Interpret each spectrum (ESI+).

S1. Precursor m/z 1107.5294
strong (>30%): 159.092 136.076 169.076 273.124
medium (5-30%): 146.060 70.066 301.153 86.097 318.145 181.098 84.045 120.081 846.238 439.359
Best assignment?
Small ions: 120.081 C8H10N+, 86.097 C5H12N+, 84.045 C4H6NO+, 70.066 C4H8N+. Eluted at 217 s.

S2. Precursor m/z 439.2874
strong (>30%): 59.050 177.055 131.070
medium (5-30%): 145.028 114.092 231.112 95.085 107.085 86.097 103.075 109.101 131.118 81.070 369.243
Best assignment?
Small ions: 109.101 C8H13+, 107.085 C8H11+, 95.085 C7H11+, 86.097 C5H12N+, 81.070 C6H9+, 59.050 C3H7O+. Eluted at 224 s.

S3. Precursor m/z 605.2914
strong (>30%): 311.138 [C18H19N2O3+] 436.224 166.087 [C9H12NO2+] 313.153 [C18H21N2O3+] 124.076 [C7H10NO+] 271.144 [C16H19N2O2+] 339.134 [C19H19N2O4+] 148.076 [C9H10NO+] 164.071 [C9H10NO2+] 462.203 [C26H28N3O5+ loss of C7H13NO2] 301.154 [C17H21N2O3+] 337.118 [C19H17N2O4+] 136.076 [C8H10NO+] 437.227
Identity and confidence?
Likely formula C33H40N4O7 ([M+H]+, ion C33H41N4O7+). This scan alone may not settle the call. (p = 0.72). Eluted at 225 s.

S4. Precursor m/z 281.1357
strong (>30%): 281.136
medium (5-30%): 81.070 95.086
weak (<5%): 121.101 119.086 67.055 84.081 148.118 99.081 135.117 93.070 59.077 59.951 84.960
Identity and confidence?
Small ions: 135.117 C10H15+, 121.101 C9H13+, 119.086 C9H11+, 95.086 C7H11+, 93.070 C7H9+, 84.081 C5H10N+, 81.070 C6H9+, 67.055 C5H7+. Eluted at 227 s.

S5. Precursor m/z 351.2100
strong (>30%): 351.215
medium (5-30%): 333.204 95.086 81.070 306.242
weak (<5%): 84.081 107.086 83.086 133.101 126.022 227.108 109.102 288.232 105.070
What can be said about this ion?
Small ions: 133.101 C10H13+, 109.102 C8H13+, 107.086 C8H11+, 105.070 C8H9+, 95.086 C7H11+, 84.081 C5H10N+, 83.086 C6H11+, 81.070 C6H9+. Eluted at 234 s.

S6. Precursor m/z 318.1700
strong (>30%): 258.152 [C13H24NO2S+ loss of C2H4O2] 318.173 [C15H28NO4S+ (precursor)] 212.147 [C12H22NS+ loss of C3H6O4]
medium (5-30%): 272.168 [C14H26NO2S+ loss of CH2O2] 259.156 91.054 [C7H7+] 95.086 [C7H11+]
weak (<5%): 213.151 81.070 [C6H9+] 273.171 74.006 226.217 186.131 93.070
Annotation?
Likely formula C15H27NO4S ([M+H]+, ion C15H28NO4S+). (p = 0.80). Eluted at 235 s.

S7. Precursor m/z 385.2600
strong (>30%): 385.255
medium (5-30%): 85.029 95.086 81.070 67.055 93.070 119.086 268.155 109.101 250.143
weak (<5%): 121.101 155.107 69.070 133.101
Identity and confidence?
Small ions: 121.101 C9H13+, 119.086 C9H11+, 109.101 C8H13+, 95.086 C7H11+, 93.070 C7H9+, 85.029 C4H5O2+, 81.070 C6H9+, 69.070 C5H9+, 67.055 C5H7+. Eluted at 243 s.

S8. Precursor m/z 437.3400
strong (>30%): 144.102 159.117 [C12H15+]
medium (5-30%): 187.148 [C14H19+] 119.086 [C9H11+] 95.086 [C7H11+] 145.101 [C11H13+] 133.101 [C10H13+] 81.070 [C6H9+] 173.133 [C13H17+] 109.101 [C8H13+] 420.254 107.086 [C8H11+] 213.164 [C16H21+] 419.332 [C30H43O+ loss of H2O]
Which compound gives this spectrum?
Tentative composition C30H45O2+. (p = 0.83). Eluted at 243 s.

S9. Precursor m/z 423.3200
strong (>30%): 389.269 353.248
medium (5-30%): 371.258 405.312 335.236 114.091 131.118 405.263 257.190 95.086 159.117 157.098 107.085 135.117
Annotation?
Candidate ion formulas, none certain: C24H43N2O4+ (score 0.58, explains 60%). The first would be C24H42N2O4 as [M+H]+. If C24H43N2O4+: main product ions: 405.312 C24H41N2O3+, 159.117 C12H15+, 157.098 C7H13N2O2+, 135.117 C10H15+, 131.118 C6H15N2O+, 114.091 C6H12NO+, 107.085 C8H11+, 95.086 C7H11+. Neutral losses: H2O to 405.312. Eluted at 255 s.

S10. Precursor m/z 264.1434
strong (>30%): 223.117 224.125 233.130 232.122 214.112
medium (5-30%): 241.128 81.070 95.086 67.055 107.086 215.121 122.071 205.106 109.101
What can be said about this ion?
Small ions: 109.101 C8H13+, 107.086 C8H11+, 95.086 C7H11+, 81.070 C6H9+, 67.055 C5H7+. Eluted at 258 s.

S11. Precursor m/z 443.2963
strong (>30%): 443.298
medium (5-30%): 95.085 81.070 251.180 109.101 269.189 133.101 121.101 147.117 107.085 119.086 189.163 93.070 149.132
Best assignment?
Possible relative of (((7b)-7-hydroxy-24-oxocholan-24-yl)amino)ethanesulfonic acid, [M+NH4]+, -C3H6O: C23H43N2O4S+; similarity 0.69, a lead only. Candidate ion formulas, none certain: C31H39O2+ (score 0.30, explains 100%). Small ions: 149.132 C11H17+, 147.117 C11H15+, 133.101 C10H13+, 121.101 C9H13+, 119.086 C9H11+, 109.101 C8H13+, 107.085 C8H11+, 95.085 C7H11+, 93.070 C7H9+, 81.070 C6H9+. Eluted at 267 s.

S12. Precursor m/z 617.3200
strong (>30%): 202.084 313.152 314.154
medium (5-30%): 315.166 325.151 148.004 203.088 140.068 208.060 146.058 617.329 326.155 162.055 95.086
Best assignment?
Small ions: 95.086 C7H11+. Eluted at 270 s.

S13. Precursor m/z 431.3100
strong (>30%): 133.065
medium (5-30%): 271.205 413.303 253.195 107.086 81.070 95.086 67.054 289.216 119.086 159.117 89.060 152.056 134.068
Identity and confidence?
Candidate ion formulas, none certain: C22H43N2O6+ (score 0.55, explains 96%). The first would be C22H42N2O6 as [M+H]+. If C22H43N2O6+: assigned ions: 413.303 C22H41N2O5+, 289.216 C19H29O2+, 271.205 C19H27O+, 253.195 C19H25+, 159.117 C12H15+, 152.056 C4H10NO5+, 133.065 C9H9O+, 119.086 C9H11+, 107.086 C8H11+, 95.086 C7H11+, 81.070 C6H9+, 67.054 C5H7+. Eluted at 275 s.

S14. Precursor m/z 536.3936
strong (>30%): 165.091 [C10H13O2+] 205.122 [C13H17O2+]
medium (5-30%): 109.101 [C8H13+] 143.107 [C8H15O2+] 107.085 [C8H11+] 133.101 [C10H13+] 95.086 [C7H11+] 159.117 [C12H15+] 121.101 [C9H13+] 125.096 [C8H13O+] 81.070 [C6H9+] 203.107 [C13H15O2+] 71.049 [C4H7O+] 149.133 [C11H17+]
Annotation?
Likely formula C31H50O6 ([M+NH4]+, ion C31H54NO6+). (p = 0.81). Eluted at 278 s.

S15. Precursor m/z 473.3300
strong (>30%): 95.086 [C7H11+] 81.070 [C6H9+] 109.101 [C8H13+] 165.091 [C10H13O2+] 133.101 [C10H13+] 121.101 [C9H13+] 119.086 [C9H11+] 107.085 [C8H11+] 161.133 [C12H17+] 173.133 [C13H17+] 187.148 [C14H19+] 93.070 [C7H9+] 135.117 [C10H15+] 147.117 [C11H15+]
Identity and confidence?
Likely formula C29H44O5 ([M+H]+, ion C29H45O5+). (p = 0.86). Eluted at 284 s.

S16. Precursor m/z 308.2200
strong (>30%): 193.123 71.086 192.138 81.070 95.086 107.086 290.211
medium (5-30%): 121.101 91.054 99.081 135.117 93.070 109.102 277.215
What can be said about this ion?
Candidate ion formulas, none certain: C18H30NO3+ (score 0.87, explains 100%). If C18H30NO3+: peaks explained: 290.211 C18H28NO2+, 193.123 C12H17O2+, 192.138 C12H18NO+, 135.117 C10H15+, 121.101 C9H13+, 109.102 C8H13+, 107.086 C8H11+, 99.081 C6H11O+, 95.086 C7H11+, 93.070 C7H9+, 91.054 C7H7+, 81.070 C6H9+, 71.086 C5H11+. Neutral losses: H2O to 290.211. Eluted at 307 s.

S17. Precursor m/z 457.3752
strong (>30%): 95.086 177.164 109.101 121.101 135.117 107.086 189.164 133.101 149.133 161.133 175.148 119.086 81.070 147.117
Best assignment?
Candidate ion formulas, none certain: C24H49N4O4+ (score 0.20, explains 100%). Small ions: 161.133 C12H17+, 149.133 C11H17+, 147.117 C11H15+, 135.117 C10H15+, 133.101 C10H13+, 121.101 C9H13+, 119.086 C9H11+, 109.101 C8H13+, 107.086 C8H11+, 95.086 C7H11+, 81.070 C6H9+. Eluted at 311 s.

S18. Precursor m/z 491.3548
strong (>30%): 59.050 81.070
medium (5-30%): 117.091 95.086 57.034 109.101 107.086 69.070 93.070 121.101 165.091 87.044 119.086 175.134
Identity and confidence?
Candidate ion formulas, none certain: C30H51O3S+ (score 0.21, explains 97%); C33H47O3+ (score 0.09, explains 97%). Small ions: 121.101 C9H13+, 119.086 C9H11+, 109.101 C8H13+, 107.086 C8H11+, 95.086 C7H11+, 93.070 C7H9+, 87.044 C4H7O2+, 81.070 C6H9+, 69.070 C5H9+, 59.050 C3H7O+, 57.034 C3H5O+. Eluted at 321 s.

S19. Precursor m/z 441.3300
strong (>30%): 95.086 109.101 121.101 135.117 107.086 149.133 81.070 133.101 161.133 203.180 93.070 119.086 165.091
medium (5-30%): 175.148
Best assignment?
Candidate ion formulas, none certain: C24H45N2O5+ (score 0.14, explains 100%). Small ions: 161.133 C12H17+, 149.133 C11H17+, 135.117 C10H15+, 133.101 C10H13+, 121.101 C9H13+, 119.086 C9H11+, 109.101 C8H13+, 107.086 C8H11+, 95.086 C7H11+, 93.070 C7H9+, 81.070 C6H9+. Eluted at 322 s.

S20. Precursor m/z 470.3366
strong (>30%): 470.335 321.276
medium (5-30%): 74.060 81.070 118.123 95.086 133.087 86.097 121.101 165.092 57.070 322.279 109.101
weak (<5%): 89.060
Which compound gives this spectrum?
Small ions: 121.101 C9H13+, 118.123 C6H16NO+, 109.101 C8H13+, 95.086 C7H11+, 89.060 C4H9O2+, 86.097 C5H12N+, 81.070 C6H9+, 74.060 C3H8NO+, 57.070 C4H9+. Eluted at 335 s.

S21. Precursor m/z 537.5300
strong (>30%): 282.278 [C18H36NO+] 281.295 [C18H37N2+]
medium (5-30%): 283.282 299.305 [C18H39N2O+] 537.535 [C34H69N2O2+ (precursor)]
weak (<5%): 300.310
Which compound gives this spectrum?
Tentatively N-[2-(hexadecanoylamino)ethyl]hexadecanamide, CCCCCCCCCCCCCCCC(=O)NCCNC(=O)CCCCCCCCCCCCCCC or a related isomer (C34H68N2O2, [M+H]+). Likely class: Fatty Acyls. (p = 0.68). Eluted at 383 s.
Candidates for C34H68N2O2 [M+H]+, with the chance of each: N-[2-(hexadecanoylamino)ethyl]hexadecanamide, CCCCCCCCCCCCCCCC(=O)NCCNC(=O)CCCCCCCCCCCCCCC, p=0.68; something else, p=0.32

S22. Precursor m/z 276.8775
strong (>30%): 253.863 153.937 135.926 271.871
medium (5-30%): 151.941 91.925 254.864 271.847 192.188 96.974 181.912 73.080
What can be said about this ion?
Reads as inorganic or metal-containing ion. (p = 0.80). Eluted at 397 s.

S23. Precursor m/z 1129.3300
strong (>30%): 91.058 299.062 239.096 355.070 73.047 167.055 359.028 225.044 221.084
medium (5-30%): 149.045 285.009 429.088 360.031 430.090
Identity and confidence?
Reads as siloxane background ion. (p = 0.95). Eluted at 420 s.

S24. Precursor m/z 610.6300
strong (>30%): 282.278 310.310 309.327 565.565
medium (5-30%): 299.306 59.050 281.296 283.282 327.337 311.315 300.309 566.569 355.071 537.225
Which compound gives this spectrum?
Small ions: 59.050 C3H7O+. Eluted at 438 s.

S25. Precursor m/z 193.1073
strong (>30%): 135.044 193.110 [C9H13N4O+ (precursor)] 152.082 [C7H10N3O+ loss of C2H3N] 176.082 [C9H10N3O+ loss of NH3] 151.087 [C8H11N2O+ loss of CH2N2] 151.098 [C7H11N4+ loss of C2H2O] 150.102 [C8H12N3+ loss of HNCO] 152.118 135.092 [C8H11N2+ loss of CH2N2O]
medium (5-30%): 58.066 [C3H8N+ loss of C6H5N3O] 126.066 [C5H8N3O+ loss of C4H5N] 152.093 [C8H12N2O+•] 134.071 [C7H8N3+ loss of C2H5NO] 124.087 [C6H10N3+ loss of C3H3NO]
What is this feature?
Tentative composition C9H13N4O+. Another ion of the same compound would help confirm this. (p = 0.80). Eluted at 439 s.

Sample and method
Source: Mus musculus
MS platform: Q Exactive
Preparation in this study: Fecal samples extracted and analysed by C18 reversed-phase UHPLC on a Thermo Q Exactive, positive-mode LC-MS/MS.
This injection: method: C18 RP UHPLC, Q Exactive, positive mode; latitude and longitude as deposited: 42.06 N, 87.67 W; medium: regular chow diet; treatment: sleep disruption; time: day 4 of sleep disruption; strain: C57BL/6N; material: feces
Title: ONR MouseStudy
Tags: Sleep Disruption
Accession: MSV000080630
